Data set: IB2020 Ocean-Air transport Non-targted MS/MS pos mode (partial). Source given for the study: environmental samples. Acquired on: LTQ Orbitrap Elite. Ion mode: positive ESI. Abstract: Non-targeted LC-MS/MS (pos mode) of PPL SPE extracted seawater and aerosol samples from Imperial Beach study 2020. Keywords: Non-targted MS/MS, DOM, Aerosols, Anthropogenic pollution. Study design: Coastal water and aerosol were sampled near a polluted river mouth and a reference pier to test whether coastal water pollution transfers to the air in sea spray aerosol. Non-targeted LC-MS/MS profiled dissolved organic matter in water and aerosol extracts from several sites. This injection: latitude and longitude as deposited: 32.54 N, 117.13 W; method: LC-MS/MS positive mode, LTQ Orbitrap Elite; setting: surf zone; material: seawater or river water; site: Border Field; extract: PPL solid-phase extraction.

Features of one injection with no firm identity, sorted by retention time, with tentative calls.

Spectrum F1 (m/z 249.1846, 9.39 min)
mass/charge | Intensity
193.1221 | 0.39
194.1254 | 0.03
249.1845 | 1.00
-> Likely 3',5'-Bis(tert-butyl)-4'-hydroxyacetophenone, CC(=O)c1cc(C(C)(C)C)c(O)c(C(C)(C)C)c1 (C16H24O2, [M+H]+). Estimated probability 0.86.
Fragment ions: 193.1221 C12H17O2+ (piece *c1cc(C(C)=O)cc(C(C)(C)C)c1O); 249.1845 C16H25O2+ precursor
Candidates for C16H24O2 [M+H]+, with the chance of each: 3',5'-Bis(tert-butyl)-4'-hydroxyacetophenone, CC(=O)c1cc(C(C)(C)C)c(O)c(C(C)(C)C)c1, p=0.86; 1-(3,5-dibutyl-4-hydroxyphenyl)ethanone, CCCCc1cc(C(C)=O)cc(CCCC)c1O, p=0.04; something else, p=0.10

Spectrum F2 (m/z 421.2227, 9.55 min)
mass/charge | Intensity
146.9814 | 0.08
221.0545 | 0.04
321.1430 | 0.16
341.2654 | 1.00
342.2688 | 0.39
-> Tentatively 2-[2-(2-dodecoxyethoxy)ethoxy]ethyl hydrogen sulfate, CCCCCCCCCCCCOCCOCCOCCOS(=O)(=O)O or a related isomer (C18H38O7S, [M+Na]+). Estimated probability 0.52.
Fragment ions: 341.2654 C18H38NaO4+
Candidates for C18H38O7S [M+Na]+, with the chance of each: 2-[2-(2-dodecoxyethoxy)ethoxy]ethyl hydrogen sulfate, CCCCCCCCCCCCOCCOCCOCCOS(=O)(=O)O, p=0.42; something else, p=0.58

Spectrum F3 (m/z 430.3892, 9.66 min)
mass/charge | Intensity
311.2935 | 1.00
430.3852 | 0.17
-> Composition C25H52NO4+; not identified further. A better scan would help confirm this. Estimated probability 0.97.
Fragment ions: 311.2935 C20H39O2+; 430.3852 C25H52NO4+ precursor

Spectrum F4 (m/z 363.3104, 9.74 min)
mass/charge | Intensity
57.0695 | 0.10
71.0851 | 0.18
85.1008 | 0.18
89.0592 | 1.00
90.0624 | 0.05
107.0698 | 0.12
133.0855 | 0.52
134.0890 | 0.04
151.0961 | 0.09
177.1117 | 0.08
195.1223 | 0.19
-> Tentatively 3,6,9,12-Tetraoxatetracosan-1-ol, CCCCCCCCCCCCOCCOCCOCCOCCO or a related isomer (C20H42O5, [M+H]+). Class: Organooxygen compounds. Estimated probability 0.56.
Fragment ions: 57.0695 C4H9+; 71.0851 C5H11+; 85.1008 C6H13+; 107.0698 C4H11O3+; 151.0961 C6H15O4+; 195.1223 C8H19O5+
Candidates for C20H42O5 [M+H]+, with the chance of each: 3,6,9,12-Tetraoxatetracosan-1-ol, CCCCCCCCCCCCOCCOCCOCCOCCO, p=0.56; something else, p=0.44

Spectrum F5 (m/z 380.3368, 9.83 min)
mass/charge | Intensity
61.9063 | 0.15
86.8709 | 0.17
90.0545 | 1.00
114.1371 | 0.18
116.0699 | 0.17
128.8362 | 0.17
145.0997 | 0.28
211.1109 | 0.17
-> Best ion formula, uncertain: C20H46NO5+. A better scan would help confirm this. Estimated probability 0.73.
Fragment ions: 145.0997 C11H13+

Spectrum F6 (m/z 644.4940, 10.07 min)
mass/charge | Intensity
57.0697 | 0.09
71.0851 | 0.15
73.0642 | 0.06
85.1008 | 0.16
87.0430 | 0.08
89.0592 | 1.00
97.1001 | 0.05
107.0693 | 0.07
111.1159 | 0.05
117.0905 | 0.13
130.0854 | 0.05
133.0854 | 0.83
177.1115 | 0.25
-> Tentatively CCCCCCCCCCCCOCCOCCOCCOCCOCCOCCOCCOCCOCCOCCO or a related isomer (C32H66O11, [M+NH4]+). Class: Organooxygen compounds. Estimated probability 0.52.
Fragment ions: 57.0697 C4H9+; 71.0851 C5H11+; 73.0642 C4H9O+; 85.1008 C6H13+; 87.0430 C4H7O2+; 89.0592 C4H9O2+; 97.1001 C7H13+; 107.0693 C4H11O3+; 111.1159 C8H15+; 117.0905 C6H13O2+; 133.0854 C6H13O3+; 177.1115 C8H17O4+
Candidates for C32H66O11 [M+NH4]+, with the chance of each: CCCCCCCCCCCCOCCOCCOCCOCCOCCOCCOCCOCCOCCOCCO, p=0.52; something else, p=0.48

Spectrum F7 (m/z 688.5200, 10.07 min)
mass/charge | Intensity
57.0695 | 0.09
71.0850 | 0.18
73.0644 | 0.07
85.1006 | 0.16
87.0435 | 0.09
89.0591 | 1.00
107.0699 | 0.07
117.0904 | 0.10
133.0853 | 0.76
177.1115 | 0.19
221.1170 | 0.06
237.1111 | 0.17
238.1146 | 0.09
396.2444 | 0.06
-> Tentatively CCCCCCCCCCCCOCCOCCOCCOCCOCCOCCOCCOCCOCCOCCOCCO or a related isomer (C34H70O12, [M+NH4]+). Estimated probability 0.55.
Fragment ions: 57.0695 C4H9+; 71.0850 C5H11+; 73.0644 C4H9O+; 85.1006 C6H13+; 87.0435 C4H7O2+; 89.0591 C4H9O2+; 107.0699 C4H11O3+; 117.0904 C6H13O2+; 133.0853 C6H13O3+; 177.1115 C8H17O4+; 221.1170 C13H17O3+; 237.1111 C13H17O4+
Candidates for C34H70O12 [M+NH4]+, with the chance of each: CCCCCCCCCCCCOCCOCCOCCOCCOCCOCCOCCOCCOCCOCCOCCO, p=0.55; something else, p=0.45

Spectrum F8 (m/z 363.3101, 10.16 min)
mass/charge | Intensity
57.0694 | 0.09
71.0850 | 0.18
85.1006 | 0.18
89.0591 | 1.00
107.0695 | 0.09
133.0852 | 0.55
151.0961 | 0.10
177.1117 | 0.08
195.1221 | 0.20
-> Tentatively 3,6,9,12-Tetraoxatetracosan-1-ol, CCCCCCCCCCCCOCCOCCOCCOCCO or a related isomer (C20H42O5, [M+H]+). Estimated probability 0.56.
Fragment ions: 57.0694 C4H9+; 71.0850 C5H11+; 85.1006 C6H13+; 107.0695 C4H11O3+; 151.0961 C6H15O4+; 195.1221 C8H19O5+
Candidates for C20H42O5 [M+H]+, with the chance of each: 3,6,9,12-Tetraoxatetracosan-1-ol, CCCCCCCCCCCCOCCOCCOCCOCCO, p=0.56; something else, p=0.44

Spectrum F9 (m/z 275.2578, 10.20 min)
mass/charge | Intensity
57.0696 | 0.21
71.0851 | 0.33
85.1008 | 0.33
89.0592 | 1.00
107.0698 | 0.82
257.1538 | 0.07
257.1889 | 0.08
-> [M+H]+ of C16H34O3; probably 2-(2-dodecoxyethoxy)ethanol, CCCCCCCCCCCCOCCOCCO or a near isomer. Estimated probability 0.70.
Fragment ions: 57.0696 C4H9+; 71.0851 C5H11+; 85.1008 C6H13+; 107.0698 C4H11O3+
Candidates for C16H34O3 [M+H]+, with the chance of each: 2-(2-dodecoxyethoxy)ethanol, CCCCCCCCCCCCOCCOCCO, p=0.70; something else, p=0.30

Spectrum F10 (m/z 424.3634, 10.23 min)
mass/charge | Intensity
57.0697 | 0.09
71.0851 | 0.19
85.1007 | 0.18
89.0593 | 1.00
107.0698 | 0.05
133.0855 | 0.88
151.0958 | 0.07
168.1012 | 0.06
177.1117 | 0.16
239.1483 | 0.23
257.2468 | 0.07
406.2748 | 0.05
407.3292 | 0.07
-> [M+NH4]+ of C22H46O6; probably Laureth-5, CCCCCCCCCCCCOCCOCCOCCOCCOCCO or a near isomer. Estimated probability 0.80.
Fragment ions: 57.0697 C4H9+; 71.0851 C5H11+; 85.1007 C6H13+; 107.0698 C4H11O3+; 151.0958 C6H15O4+; 168.1012 C9H14NO2+; 239.1483 C10H23O6+
Candidates for C22H46O6 [M+NH4]+, with the chance of each: Laureth-5, CCCCCCCCCCCCOCCOCCOCCOCCOCCO, p=0.80; something else, p=0.20

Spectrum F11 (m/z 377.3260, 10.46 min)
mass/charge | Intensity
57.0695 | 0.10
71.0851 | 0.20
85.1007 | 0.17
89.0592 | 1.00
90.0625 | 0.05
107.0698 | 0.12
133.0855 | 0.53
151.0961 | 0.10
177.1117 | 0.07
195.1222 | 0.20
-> Tentatively 2-[2-[2-(2-tridecoxyethoxy)ethoxy]ethoxy]ethanol, CCCCCCCCCCCCCOCCOCCOCCOCCO or a related isomer (C21H44O5, [M+H]+). Class: Organooxygen compounds. Estimated probability 0.58.
Fragment ions: 57.0695 C4H9+; 71.0851 C5H11+; 85.1007 C6H13+; 107.0698 C4H11O3+; 151.0961 C6H15O4+; 195.1222 C8H19O5+
Candidates for C21H44O5 [M+H]+, with the chance of each: 2-[2-[2-(2-tridecoxyethoxy)ethoxy]ethoxy]ethanol, CCCCCCCCCCCCCOCCOCCOCCOCCO, p=0.58; something else, p=0.42

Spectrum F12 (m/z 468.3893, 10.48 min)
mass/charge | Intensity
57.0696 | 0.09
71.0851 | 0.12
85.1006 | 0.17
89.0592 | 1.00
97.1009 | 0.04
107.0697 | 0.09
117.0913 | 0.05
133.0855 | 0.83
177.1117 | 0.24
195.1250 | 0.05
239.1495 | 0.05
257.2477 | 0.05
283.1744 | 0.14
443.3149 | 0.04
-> Tentatively Hexaethylene glycol monododecyl ether, CCCCCCCCCCCCOCCOCCOCCOCCOCCOCCO or a related isomer (C24H50O7, [M+NH4]+). Estimated probability 0.55.
Fragment ions: 57.0696 C4H9+; 71.0851 C5H11+; 85.1006 C6H13+; 97.1009 C7H13+; 107.0697 C4H11O3+; 117.0913 C6H13O2+; 283.1744 C12H27O7+
Candidates for C24H50O7 [M+NH4]+, with the chance of each: Hexaethylene glycol monododecyl ether, CCCCCCCCCCCCOCCOCCOCCOCCOCCOCCO, p=0.55; something else, p=0.45

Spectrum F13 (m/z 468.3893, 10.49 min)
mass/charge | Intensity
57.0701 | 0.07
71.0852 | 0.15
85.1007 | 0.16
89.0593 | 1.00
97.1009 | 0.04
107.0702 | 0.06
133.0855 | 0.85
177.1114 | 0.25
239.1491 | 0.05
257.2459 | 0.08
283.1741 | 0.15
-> Ion C24H54NO7+, likely [M+NH4]+ of C24H50O7; structure open. Estimated probability 0.81.
Fragment ions: 57.0701 C4H9+; 71.0852 C5H11+; 85.1007 C6H13+; 97.1009 C7H13+; 107.0702 C4H11O3+; 239.1491 C10H23O6+; 257.2459 C16H33O2+; 283.1741 C12H27O7+
Candidates for C24H50O7 [M+NH4]+, with the chance of each: Hexaethylene glycol monododecyl ether, CCCCCCCCCCCCOCCOCCOCCOCCOCCOCCO, p=0.38; CCCCCCCCCCC(C)OCCOCCOCCOCCOCCOCCO (in silico), p=0.05; something else, p=0.57

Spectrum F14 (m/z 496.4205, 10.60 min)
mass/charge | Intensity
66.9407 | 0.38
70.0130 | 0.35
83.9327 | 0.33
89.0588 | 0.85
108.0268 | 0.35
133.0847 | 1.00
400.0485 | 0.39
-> Best ion formula, uncertain: C26H58NO7+. Estimated probability 0.63.
Candidates for C26H54O7 [M+NH4]+, with the chance of each: 3,6,9,12,15,18-Hexaoxadotriacontan-1-ol, CCCCCCCCCCCCCCOCCOCCOCCOCCOCCOCCO, p=0.20; CCCCCCCOCCOCCOCCOCCOCCOCCOCCCCCCC, p=0.03; something else, p=0.77

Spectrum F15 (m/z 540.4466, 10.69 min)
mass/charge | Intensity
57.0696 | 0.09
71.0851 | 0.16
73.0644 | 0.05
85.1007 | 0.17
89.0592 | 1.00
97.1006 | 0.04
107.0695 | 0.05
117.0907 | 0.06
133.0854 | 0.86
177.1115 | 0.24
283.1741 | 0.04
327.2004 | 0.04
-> Tentatively CCCCCCCCCCCCCCOCCOCCOCCOCCOCCOCCOCCO or a related isomer (C28H58O8, [M+NH4]+). Class: Organooxygen compounds. Estimated probability 0.52.
Fragment ions: 57.0696 C4H9+; 71.0851 C5H11+; 73.0644 C4H9O+; 85.1007 C6H13+; 97.1006 C7H13+; 107.0695 C4H11O3+; 117.0907 C6H13O2+; 283.1741 C12H27O7+; 327.2004 C14H31O8+
Candidates for C28H58O8 [M+NH4]+, with the chance of each: CCCCCCCCCCCCCCOCCOCCOCCOCCOCCOCCOCCO, p=0.48; something else, p=0.52

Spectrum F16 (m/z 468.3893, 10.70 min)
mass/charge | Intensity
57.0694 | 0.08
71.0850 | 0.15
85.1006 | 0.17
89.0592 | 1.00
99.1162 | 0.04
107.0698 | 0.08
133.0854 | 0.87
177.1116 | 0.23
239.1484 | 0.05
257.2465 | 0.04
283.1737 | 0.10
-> Tentatively Hexaethylene glycol monododecyl ether, CCCCCCCCCCCCOCCOCCOCCOCCOCCOCCO or a related isomer (C24H50O7, [M+NH4]+). Estimated probability 0.56.
Fragment ions: 57.0694 C4H9+; 71.0850 C5H11+; 85.1006 C6H13+; 99.1162 C7H15+; 107.0698 C4H11O3+; 239.1484 C10H23O6+; 257.2465 C16H33O2+; 283.1737 C12H27O7+
Candidates for C24H50O7 [M+NH4]+, with the chance of each: Hexaethylene glycol monododecyl ether, CCCCCCCCCCCCOCCOCCOCCOCCOCCOCCO, p=0.56; something else, p=0.44

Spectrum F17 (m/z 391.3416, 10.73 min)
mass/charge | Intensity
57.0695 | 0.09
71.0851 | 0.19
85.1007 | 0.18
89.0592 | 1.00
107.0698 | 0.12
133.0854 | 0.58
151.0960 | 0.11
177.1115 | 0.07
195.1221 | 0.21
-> Tentatively 2-[2-[2-(2-tetradecoxyethoxy)ethoxy]ethoxy]ethanol, CCCCCCCCCCCCCCOCCOCCOCCOCCO or a related isomer (C22H46O5, [M+H]+). Estimated probability 0.65.
Fragment ions: 57.0695 C4H9+; 71.0851 C5H11+; 85.1007 C6H13+; 107.0698 C4H11O3+; 151.0960 C6H15O4+; 195.1221 C8H19O5+
Candidates for C22H46O5 [M+H]+, with the chance of each: 2-[2-[2-(2-tetradecoxyethoxy)ethoxy]ethoxy]ethanol, CCCCCCCCCCCCCCOCCOCCOCCOCCO, p=0.65; something else, p=0.35

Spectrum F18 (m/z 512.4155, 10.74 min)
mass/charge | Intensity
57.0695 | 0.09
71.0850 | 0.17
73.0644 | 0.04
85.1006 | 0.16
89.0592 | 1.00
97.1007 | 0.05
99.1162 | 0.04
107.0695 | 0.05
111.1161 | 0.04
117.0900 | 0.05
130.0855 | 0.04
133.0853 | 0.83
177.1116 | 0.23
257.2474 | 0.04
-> Tentatively Dodecylheptaglycol, CCCCCCCCCCCCOCCOCCOCCOCCOCCOCCOCCO or a related isomer (C26H54O8, [M+NH4]+). Estimated probability 0.69.
Fragment ions: 57.0695 C4H9+; 71.0850 C5H11+; 73.0644 C4H9O+; 85.1006 C6H13+; 89.0592 C4H9O2+; 97.1007 C7H13+; 99.1162 C7H15+; 107.0695 C4H11O3+; 111.1161 C8H15+; 117.0900 C6H13O2+; 133.0853 C6H13O3+; 177.1116 C8H17O4+; 257.2474 C16H33O2+
Candidates for C26H54O8 [M+NH4]+, with the chance of each: Dodecylheptaglycol, CCCCCCCCCCCCOCCOCCOCCOCCOCCOCCOCCO, p=0.69; something else, p=0.31

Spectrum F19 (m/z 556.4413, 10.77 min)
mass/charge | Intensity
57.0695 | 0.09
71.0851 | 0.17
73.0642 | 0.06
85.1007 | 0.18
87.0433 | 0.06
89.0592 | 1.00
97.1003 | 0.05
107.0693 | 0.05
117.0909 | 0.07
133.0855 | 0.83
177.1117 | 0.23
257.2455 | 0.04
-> Tentatively Octaethylene glycol monododecyl ether, CCCCCCCCCCCCOCCOCCOCCOCCOCCOCCOCCOCCO or a related isomer (C28H58O9, [M+NH4]+). Class: Organooxygen compounds. Estimated probability 0.53.
Fragment ions: 57.0695 C4H9+; 71.0851 C5H11+; 73.0642 C4H9O+; 85.1007 C6H13+; 87.0433 C4H7O2+; 89.0592 C4H9O2+; 97.1003 C7H13+; 107.0693 C4H11O3+; 117.0909 C6H13O2+; 133.0855 C6H13O3+; 177.1117 C8H17O4+
Candidates for C28H58O9 [M+NH4]+, with the chance of each: Octaethylene glycol monododecyl ether, CCCCCCCCCCCCOCCOCCOCCOCCOCCOCCOCCOCCO, p=0.43; something else, p=0.57

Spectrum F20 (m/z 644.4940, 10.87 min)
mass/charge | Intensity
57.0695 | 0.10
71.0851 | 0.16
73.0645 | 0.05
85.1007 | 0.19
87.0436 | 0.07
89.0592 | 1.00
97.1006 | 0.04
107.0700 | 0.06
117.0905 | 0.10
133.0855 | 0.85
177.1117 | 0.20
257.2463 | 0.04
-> Tentatively CCCCCCCCCCCCOCCOCCOCCOCCOCCOCCOCCOCCOCCOCCO or a related isomer (C32H66O11, [M+NH4]+). Estimated probability 0.53.
Fragment ions: 57.0695 C4H9+; 71.0851 C5H11+; 73.0645 C4H9O+; 85.1007 C6H13+; 87.0436 C4H7O2+; 89.0592 C4H9O2+; 97.1006 C7H13+; 107.0700 C4H11O3+; 117.0905 C6H13O2+; 133.0855 C6H13O3+; 177.1117 C8H17O4+; 257.2463 C16H33O2+
Candidates for C32H66O11 [M+NH4]+, with the chance of each: CCCCCCCCCCCCOCCOCCOCCOCCOCCOCCOCCOCCOCCOCCO, p=0.53; something else, p=0.47

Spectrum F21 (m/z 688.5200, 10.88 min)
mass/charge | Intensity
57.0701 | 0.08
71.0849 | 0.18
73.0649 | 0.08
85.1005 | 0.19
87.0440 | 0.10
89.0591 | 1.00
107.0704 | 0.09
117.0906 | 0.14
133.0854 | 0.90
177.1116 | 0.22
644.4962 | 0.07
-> Tentatively CCCCCCCCCCCCOCCOCCOCCOCCOCCOCCOCCOCCOCCOCCOCCO or a related isomer (C34H70O12, [M+NH4]+). Estimated probability 0.55.
Fragment ions: 57.0701 C4H9+; 71.0849 C5H11+; 73.0649 C4H9O+; 85.1005 C6H13+; 87.0440 C4H7O2+; 89.0591 C4H9O2+; 107.0704 C4H11O3+; 117.0906 C6H13O2+; 133.0854 C6H13O3+; 177.1116 C8H17O4+
Candidates for C34H70O12 [M+NH4]+, with the chance of each: CCCCCCCCCCCCOCCOCCOCCOCCOCCOCCOCCOCCOCCOCCOCCO, p=0.55; something else, p=0.45

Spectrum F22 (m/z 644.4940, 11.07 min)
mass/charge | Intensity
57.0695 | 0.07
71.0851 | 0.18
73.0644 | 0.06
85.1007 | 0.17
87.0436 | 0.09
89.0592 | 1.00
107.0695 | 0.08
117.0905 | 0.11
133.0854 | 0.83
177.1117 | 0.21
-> Tentatively CCCCCCCCCCCCOCCOCCOCCOCCOCCOCCOCCOCCOCCOCCO or a related isomer (C32H66O11, [M+NH4]+). Estimated probability 0.53.
Fragment ions: 57.0695 C4H9+; 71.0851 C5H11+; 73.0644 C4H9O+; 85.1007 C6H13+; 87.0436 C4H7O2+; 89.0592 C4H9O2+; 107.0695 C4H11O3+; 117.0905 C6H13O2+; 133.0854 C6H13O3+; 177.1117 C8H17O4+
Candidates for C32H66O11 [M+NH4]+, with the chance of each: CCCCCCCCCCCCOCCOCCOCCOCCOCCOCCOCCOCCOCCOCCO, p=0.53; something else, p=0.47

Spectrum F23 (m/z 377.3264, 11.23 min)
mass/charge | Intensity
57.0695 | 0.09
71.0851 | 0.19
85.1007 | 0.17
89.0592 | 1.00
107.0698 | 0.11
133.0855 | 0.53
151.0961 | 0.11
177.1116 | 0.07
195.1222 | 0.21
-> Tentatively 2-[2-[2-(2-tridecoxyethoxy)ethoxy]ethoxy]ethanol, CCCCCCCCCCCCCOCCOCCOCCOCCO or a related isomer (C21H44O5, [M+H]+). Estimated probability 0.58.
Fragment ions: 57.0695 C4H9+; 71.0851 C5H11+; 85.1007 C6H13+; 107.0698 C4H11O3+; 151.0961 C6H15O4+; 195.1222 C8H19O5+
Candidates for C21H44O5 [M+H]+, with the chance of each: 2-[2-[2-(2-tridecoxyethoxy)ethoxy]ethoxy]ethanol, CCCCCCCCCCCCCOCCOCCOCCOCCO, p=0.58; something else, p=0.42

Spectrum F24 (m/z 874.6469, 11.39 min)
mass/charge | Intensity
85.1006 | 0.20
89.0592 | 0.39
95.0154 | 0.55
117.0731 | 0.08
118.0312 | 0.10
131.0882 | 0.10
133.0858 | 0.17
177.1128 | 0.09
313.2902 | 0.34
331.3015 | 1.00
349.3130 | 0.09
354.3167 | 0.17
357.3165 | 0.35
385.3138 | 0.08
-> Best ion formula, uncertain: C44H92NO15+. Another ion of the same compound would help confirm this.

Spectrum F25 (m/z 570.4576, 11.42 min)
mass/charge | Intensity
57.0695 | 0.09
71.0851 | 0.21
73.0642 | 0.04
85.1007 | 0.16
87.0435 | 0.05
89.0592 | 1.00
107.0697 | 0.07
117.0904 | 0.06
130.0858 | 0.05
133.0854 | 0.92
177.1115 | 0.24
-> Tentatively CCCCCCCCCCCCCOCCOCCOCCOCCOCCOCCOCCOCCO or a related isomer (C29H60O9, [M+NH4]+). Estimated probability 0.52.
Fragment ions: 57.0695 C4H9+; 71.0851 C5H11+; 73.0642 C4H9O+; 85.1007 C6H13+; 87.0435 C4H7O2+; 89.0592 C4H9O2+; 107.0697 C4H11O3+; 117.0904 C6H13O2+; 133.0854 C6H13O3+; 177.1115 C8H17O4+
Candidates for C29H60O9 [M+NH4]+, with the chance of each: CCCCCCCCCCCCCOCCOCCOCCOCCOCCOCCOCCOCCO, p=0.27; CC(C)CCCCCCCCCCOCCOCCOCCOCCOCCOCCOCCOCCO, p=0.10; something else, p=0.63

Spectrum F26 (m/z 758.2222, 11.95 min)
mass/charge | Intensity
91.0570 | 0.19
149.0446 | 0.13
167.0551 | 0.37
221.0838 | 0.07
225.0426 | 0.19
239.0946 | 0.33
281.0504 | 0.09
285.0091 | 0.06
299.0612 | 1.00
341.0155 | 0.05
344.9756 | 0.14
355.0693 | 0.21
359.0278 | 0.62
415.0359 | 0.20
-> Likely siloxane background ion. Estimated probability 0.95.

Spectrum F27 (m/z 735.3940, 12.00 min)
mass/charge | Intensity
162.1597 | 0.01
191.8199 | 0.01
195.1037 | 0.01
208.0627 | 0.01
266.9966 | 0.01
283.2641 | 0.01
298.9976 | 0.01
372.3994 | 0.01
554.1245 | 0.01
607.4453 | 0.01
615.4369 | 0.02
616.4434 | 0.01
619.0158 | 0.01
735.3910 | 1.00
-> Small ions: 162.1597 C7H20N3O+. No formula scored well. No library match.

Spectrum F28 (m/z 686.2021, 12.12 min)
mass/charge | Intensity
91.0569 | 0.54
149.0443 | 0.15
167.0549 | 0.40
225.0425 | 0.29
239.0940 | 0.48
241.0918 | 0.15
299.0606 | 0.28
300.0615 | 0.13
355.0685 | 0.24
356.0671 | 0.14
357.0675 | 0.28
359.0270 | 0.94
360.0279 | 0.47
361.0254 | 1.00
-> Small ions: 149.0443 C5H9O5+. No formula scored well. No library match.

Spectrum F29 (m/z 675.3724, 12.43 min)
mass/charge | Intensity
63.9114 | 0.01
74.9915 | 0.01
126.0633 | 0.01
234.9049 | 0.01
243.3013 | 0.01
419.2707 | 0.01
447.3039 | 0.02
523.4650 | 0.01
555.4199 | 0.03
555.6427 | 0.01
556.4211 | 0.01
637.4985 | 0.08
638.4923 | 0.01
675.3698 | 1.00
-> No formula scored well. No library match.
